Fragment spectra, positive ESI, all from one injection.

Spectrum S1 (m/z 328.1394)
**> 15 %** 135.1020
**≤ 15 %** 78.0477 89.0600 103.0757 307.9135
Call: Ion formula probably C15H22NO7+. Confidence 0.54. tR 1.0 min.
Fragment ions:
  135.1020 = C6H15O3+
  103.0757 = C5H11O2+
  89.0600 = C4H9O2+

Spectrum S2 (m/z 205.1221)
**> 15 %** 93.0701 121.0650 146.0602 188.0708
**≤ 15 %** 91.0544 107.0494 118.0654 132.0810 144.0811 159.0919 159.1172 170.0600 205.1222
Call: Ion formula probably C13H17O2+. The call may need more than this one scan. Much of the strong signal is not assigned to this ion. tR 1.5 min.

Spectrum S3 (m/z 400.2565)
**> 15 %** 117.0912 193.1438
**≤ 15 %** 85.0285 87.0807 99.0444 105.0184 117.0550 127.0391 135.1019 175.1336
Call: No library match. No formula scored well. Low-mass fragments fit 135.1019 C6H15O3+, 127.0391 C6H7O3+, 117.0912 C6H13O2+, 117.0550 C5H9O3+, 87.0807 C5H11O+, 85.0285 C4H5O2+. tR 1.7 min.

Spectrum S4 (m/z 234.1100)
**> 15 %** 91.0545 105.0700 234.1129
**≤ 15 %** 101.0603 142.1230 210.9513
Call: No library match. No formula scored well. Low-mass fragments fit 142.1230 C8H16NO+, 105.0700 C8H9+, 91.0545 C7H7+. Possible markers: 91.0545 (benzyl or tropylium). tR 1.8 min.

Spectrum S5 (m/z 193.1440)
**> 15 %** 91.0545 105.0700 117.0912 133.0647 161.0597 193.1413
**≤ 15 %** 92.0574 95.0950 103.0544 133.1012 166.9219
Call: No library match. No formula scored well. Low-mass fragments fit 117.0912 C6H13O2+. tR 1.8 min.

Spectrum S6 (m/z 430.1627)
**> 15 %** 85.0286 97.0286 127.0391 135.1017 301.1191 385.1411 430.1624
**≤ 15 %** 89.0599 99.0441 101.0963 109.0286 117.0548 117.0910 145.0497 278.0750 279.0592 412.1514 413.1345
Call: Tentatively CCCCCC(O)SCC(NC(=O)CCC(N)C(=O)O)C(=O)NCC(=O)O or a related isomer (C16H29N3O7S, [M+Na]+). Likely class: Carboxylic acids and derivatives. Confidence 0.51. tR 1.9 min.
Fragment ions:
  430.1624 = precursor
  413.1345 = C16H26N2NaO7S+ (NH3 lost)
  412.1514 = C16H27N3NaO6S+ (H2O lost)
  385.1411 = C15H26N2NaO6S+ (CH3NO lost)
  301.1191 = C11H22N2NaO4S+
  145.0497 = C6H9O4+
  135.1017 = C6H15O3+
  127.0391 = C6H7O3+
  117.0910 = C6H13O2+
  117.0548 = C5H9O3+
  109.0286 = C6H5O2+
  101.0963 = C6H13O+
  99.0441 = C5H7O2+
  97.0286 = C5H5O2+
  89.0599 = C4H9O2+
  85.0286 = C4H5O2+

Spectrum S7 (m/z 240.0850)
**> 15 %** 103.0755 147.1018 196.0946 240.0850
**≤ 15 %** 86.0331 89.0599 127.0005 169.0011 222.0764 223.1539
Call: Ion C9H15NNaO5+, likely [M+Na]+ of C9H15NO5; structure open. Confidence 0.72. tR 2.0 min.
Structure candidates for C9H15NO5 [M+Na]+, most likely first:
  2-[(2-carboxyacetyl)amino]-3-methylpentanoic acid, CCC(C)C(NC(=O)CC(=O)O)C(=O)O (in silico) (0.14)
  2-[(2-carboxyacetyl)amino]-4-methylpentanoic acid, CC(C)CC(NC(=O)CC(=O)O)C(=O)O (in silico) (0.04)
  something else (0.82)
Fragment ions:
  240.0850 = precursor
  196.0946 = C8H15NNaO3+ (CO2 lost)
  147.1018 = C7H15O3+ (C2NNaO2 lost)
  127.0005 = C3H4NaO4+
  103.0755 = C5H11O2+

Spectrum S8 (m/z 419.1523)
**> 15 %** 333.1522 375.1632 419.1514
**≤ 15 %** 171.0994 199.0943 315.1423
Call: Ion C16H28NaO11+, likely [M+Na]+ of C16H28O11; structure open. Confidence 0.78. tR 2.0 min.
Fragment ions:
  419.1514 = precursor
  375.1632 = C15H28NaO9+ (CO2 lost)
  333.1522 = C13H26NaO8+ (C3H2O3 lost)
  199.0943 = C8H16NaO4+
  171.0994 = C7H16NaO3+

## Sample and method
Organism: Cucumis melo
Instrument: Q Exactive
Treatment: uninoculated control
Material: root, middle section
Time: 5 days
Title: bacterized roots
Keywords: Bacterized melon roots
Accession: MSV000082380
